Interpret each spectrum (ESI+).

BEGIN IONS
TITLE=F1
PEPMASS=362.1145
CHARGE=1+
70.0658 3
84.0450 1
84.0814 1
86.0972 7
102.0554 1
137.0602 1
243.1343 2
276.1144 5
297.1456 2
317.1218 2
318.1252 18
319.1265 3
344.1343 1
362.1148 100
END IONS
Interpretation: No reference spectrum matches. Candidate ion formulas, none certain: C20H16N3O4+ (score 0.48, explains 66%). Mass differences fit CO2 to 318.1252, C3H2O3 to 276.1144. Low-mass fragments fit 102.0554 C4H8NO2+, 86.0972 C5H12N+, 84.0814 C5H10N+, 84.0450 C4H6NO+, 70.0658 C4H8N+. RT 3.1 min.

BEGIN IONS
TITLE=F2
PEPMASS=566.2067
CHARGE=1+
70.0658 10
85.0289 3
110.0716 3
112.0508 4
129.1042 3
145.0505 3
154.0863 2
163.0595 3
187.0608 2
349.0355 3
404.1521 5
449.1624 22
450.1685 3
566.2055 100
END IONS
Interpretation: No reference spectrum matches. Formula: undetermined. Low-mass fragments fit 145.0505 C6H9O4+, 112.0508 C4H6N3O+, 110.0716 C5H8N3+, 85.0289 C4H5O2+, 70.0658 C4H8N+. RT 2.9 min.

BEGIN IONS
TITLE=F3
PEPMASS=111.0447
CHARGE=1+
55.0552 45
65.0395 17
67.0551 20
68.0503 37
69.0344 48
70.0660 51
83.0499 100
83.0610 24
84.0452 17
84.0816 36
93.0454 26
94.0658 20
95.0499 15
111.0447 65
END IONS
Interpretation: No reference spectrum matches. Formula: undetermined. Mass differences fit CO to 83.0499, C2H2O to 69.0344, CO2 to 67.0551, CH2O2 to 65.0395. Low-mass fragments fit 95.0499 C6H7O+, 83.0499 C5H7O+. RT 3.8 min.

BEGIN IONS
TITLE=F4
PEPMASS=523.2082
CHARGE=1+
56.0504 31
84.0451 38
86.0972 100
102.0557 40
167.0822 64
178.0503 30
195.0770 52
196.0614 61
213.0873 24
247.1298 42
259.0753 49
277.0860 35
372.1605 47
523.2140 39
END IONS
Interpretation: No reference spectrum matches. Candidate ion formulas, none certain: C20H35N4O10S+ (score 0.25, explains 84%). Low-mass fragments fit 167.0822 C8H11N2O2+, 102.0557 C4H8NO2+, 86.0972 C5H12N+, 84.0451 C4H6NO+. RT 3.7 min.

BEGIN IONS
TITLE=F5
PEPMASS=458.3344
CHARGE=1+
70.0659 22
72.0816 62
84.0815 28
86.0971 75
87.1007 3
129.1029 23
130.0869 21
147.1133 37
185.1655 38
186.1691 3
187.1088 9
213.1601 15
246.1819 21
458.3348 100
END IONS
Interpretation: Composition C22H44N5O5+; not identified further. A better scan would help confirm this. Confidence 0.93. RT 3.9 min.
Assigned peaks: m/z 70.0659 C4H8N+ | m/z 72.0816 C4H10N+ | m/z 84.0815 C5H10N+ | m/z 86.0971 C5H12N+ | m/z 129.1029 C6H13N2O+ | m/z 130.0869 C6H12NO2+ | m/z 147.1133 C6H15N2O2+ | m/z 185.1655 C10H21N2O+ | m/z 187.1088 C8H15N2O3+ | m/z 213.1601 C11H21N2O2+ | m/z 246.1819 C11H24N3O3+ | m/z 458.3348 precursor

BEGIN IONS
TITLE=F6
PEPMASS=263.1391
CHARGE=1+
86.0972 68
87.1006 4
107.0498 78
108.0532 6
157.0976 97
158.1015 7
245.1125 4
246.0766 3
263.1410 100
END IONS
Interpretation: Ion C14H19N2O3+, likely [M+H]+ of C14H18N2O3; structure open. Confidence 0.86. RT 3.5 min.
Assigned peaks: m/z 86.0972 C5H12N+ | m/z 107.0498 C7H7O+ | m/z 157.0976 C7H13N2O2+ | m/z 263.1410 precursor

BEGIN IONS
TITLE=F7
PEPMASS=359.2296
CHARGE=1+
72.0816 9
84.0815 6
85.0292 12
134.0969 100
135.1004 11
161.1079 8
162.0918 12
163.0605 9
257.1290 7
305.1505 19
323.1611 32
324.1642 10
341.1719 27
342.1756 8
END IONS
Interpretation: Tentatively CC(NC(=O)C(C)NC(=O)C(NC(=O)C(N)C(C)C)C(C)C)C(=O)O or a related isomer (C16H30N4O5, [M+H]+). Class: Polypeptides. A better scan would help confirm this. Confidence 0.61. RT 3.1 min.
Structure candidates for C16H30N4O5 [M+H]+, most likely first: CC(NC(=O)C(C)NC(=O)C(NC(=O)C(N)C(C)C)C(C)C)C(=O)O (61%) | none of these (39%)
Assigned peaks: m/z 72.0816 C4H10N+ | m/z 84.0815 C5H10N+ | m/z 85.0292 C4H5O2+ | m/z 134.0969 C9H12N+ | m/z 161.1079 C10H13N2+ | m/z 162.0918 C10H12NO+ | m/z 163.0605 C6H11O5+

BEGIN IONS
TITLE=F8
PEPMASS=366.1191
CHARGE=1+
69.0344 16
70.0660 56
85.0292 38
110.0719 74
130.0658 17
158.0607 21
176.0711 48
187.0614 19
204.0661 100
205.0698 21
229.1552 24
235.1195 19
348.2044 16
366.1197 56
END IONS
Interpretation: Ion C17H20NO8+, likely [M+H]+ of C17H19NO8; structure open. Confidence 0.81. RT 3.2 min.
Assigned peaks: m/z 69.0344 C4H5O+ | m/z 70.0660 C4H8N+ | m/z 85.0292 C4H5O2+ | m/z 130.0658 C9H8N+ | m/z 158.0607 C10H8NO+ | m/z 176.0711 C10H10NO2+ | m/z 187.0614 C8H11O5+ | m/z 204.0661 C11H10NO3+ | m/z 366.1197 precursor

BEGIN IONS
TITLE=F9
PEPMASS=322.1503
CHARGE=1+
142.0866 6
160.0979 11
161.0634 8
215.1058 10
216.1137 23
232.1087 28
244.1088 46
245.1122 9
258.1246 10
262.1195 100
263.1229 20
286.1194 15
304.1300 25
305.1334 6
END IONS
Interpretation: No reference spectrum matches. Formula: undetermined. Mass differences fit C6H10O5 to 160.0979. Low-mass fragments fit 160.0979 C7H14NO3+, 142.0866 C7H12NO2+. RT 3.4 min.

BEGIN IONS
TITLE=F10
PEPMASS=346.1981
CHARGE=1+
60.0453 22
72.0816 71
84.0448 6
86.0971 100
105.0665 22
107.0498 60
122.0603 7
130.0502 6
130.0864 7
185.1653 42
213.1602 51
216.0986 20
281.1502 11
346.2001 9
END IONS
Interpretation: Ion C15H28N3O6+, likely [M+H]+ of C15H27N3O6; structure open. Confidence 0.96. RT 3.7 min.
Structure candidates for C15H27N3O6 [M+H]+, most likely first: Val-Leu-Asp, CC(C)CC(NC(=O)C(N)C(C)C)C(=O)NC(CC(=O)O)C(=O)O (11%) | Val-Ile-Asp, CCC(C)C(NC(=O)C(N)C(C)C)C(=O)NC(CC(=O)O)C(=O)O (5%) | Leu-Val-Asp, CC(C)CC(N)C(=O)NC(C(=O)NC(CC(=O)O)C(=O)O)C(C)C (3%) | none of these (81%)
Assigned peaks: m/z 60.0453 C2H6NO+ | m/z 72.0816 C4H10N+ | m/z 84.0448 C4H6NO+ | m/z 86.0971 C5H12N+ | m/z 105.0665 C3H9N2O2+ | m/z 107.0498 C7H7O+ | m/z 122.0603 C7H8NO+ | m/z 130.0502 C5H8NO3+ | m/z 130.0864 C6H12NO2+ | m/z 185.1653 C10H21N2O+ | m/z 213.1602 C11H21N2O2+ | m/z 216.0986 C8H14N3O4+ | m/z 281.1502 C14H21N2O4+ (loss of CH7NO2) | m/z 346.2001 precursor

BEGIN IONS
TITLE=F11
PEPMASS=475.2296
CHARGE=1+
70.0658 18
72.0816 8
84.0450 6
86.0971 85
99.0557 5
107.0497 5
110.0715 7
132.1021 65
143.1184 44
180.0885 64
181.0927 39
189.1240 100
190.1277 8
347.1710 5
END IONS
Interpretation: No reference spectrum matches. Formula: undetermined. Low-mass fragments fit 143.1184 C7H15N2O+, 132.1021 C6H14NO2+, 110.0715 C5H8N3+, 107.0497 C7H7O+, 99.0557 C4H7N2O+, 86.0971 C5H12N+, 84.0450 C4H6NO+, 72.0816 C4H10N+, 70.0658 C4H8N+. RT 3.3 min.

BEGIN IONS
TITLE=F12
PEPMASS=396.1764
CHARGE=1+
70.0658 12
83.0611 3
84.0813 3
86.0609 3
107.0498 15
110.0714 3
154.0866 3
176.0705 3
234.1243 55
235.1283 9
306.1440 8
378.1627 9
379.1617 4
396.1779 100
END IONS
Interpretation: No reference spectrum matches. Candidate ion formulas, none certain: C18H26N3O7+ (score 0.22, explains 60%). Mass differences fit C6H10O5 to 234.1243. Low-mass fragments fit 154.0866 C8H12NO2+, 110.0714 C5H8N3+, 107.0498 C7H7O+, 84.0813 C5H10N+, 83.0611 C4H7N2+, 70.0658 C4H8N+. RT 2.9 min.

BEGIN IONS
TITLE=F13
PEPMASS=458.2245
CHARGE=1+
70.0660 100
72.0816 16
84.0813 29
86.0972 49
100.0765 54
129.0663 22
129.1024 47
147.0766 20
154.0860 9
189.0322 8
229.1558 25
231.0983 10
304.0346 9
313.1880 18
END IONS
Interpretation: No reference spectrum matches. Formula: undetermined. Low-mass fragments fit 129.0663 C5H9N2O2+, 100.0765 C5H10NO+, 86.0972 C5H12N+, 84.0813 C5H10N+, 72.0816 C4H10N+, 70.0660 C4H8N+. RT 2.9 min.

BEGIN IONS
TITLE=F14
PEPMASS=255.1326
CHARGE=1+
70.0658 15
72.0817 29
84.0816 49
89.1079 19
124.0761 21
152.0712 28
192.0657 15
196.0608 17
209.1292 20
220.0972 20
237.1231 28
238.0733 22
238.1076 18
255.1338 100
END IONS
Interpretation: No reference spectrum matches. Formula: undetermined. Mass differences fit NH3 to 238.1076, H2O to 237.1231, H2O + NH3 to 220.0972, C3H9N to 196.0608. Low-mass fragments fit 152.0712 C8H10NO2+, 124.0761 C7H10NO+, 89.1079 C4H13N2+, 84.0816 C5H10N+, 70.0658 C4H8N+. RT 3.4 min.

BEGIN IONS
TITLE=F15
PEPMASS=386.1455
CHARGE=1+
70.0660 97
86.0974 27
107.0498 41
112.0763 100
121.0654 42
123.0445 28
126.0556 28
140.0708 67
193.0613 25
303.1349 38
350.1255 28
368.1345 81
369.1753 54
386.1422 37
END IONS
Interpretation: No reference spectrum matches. Formula: undetermined. Mass differences fit 2 H2O to 350.1255. Low-mass fragments fit 126.0556 C6H8NO2+, 123.0445 C7H7O2+, 121.0654 C8H9O+, 112.0763 C6H10NO+, 107.0498 C7H7O+, 70.0660 C4H8N+. RT 3.0 min.

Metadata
Source: Cyrtopodium glutiniferum
MS platform: Q Exactive Plus
Preparation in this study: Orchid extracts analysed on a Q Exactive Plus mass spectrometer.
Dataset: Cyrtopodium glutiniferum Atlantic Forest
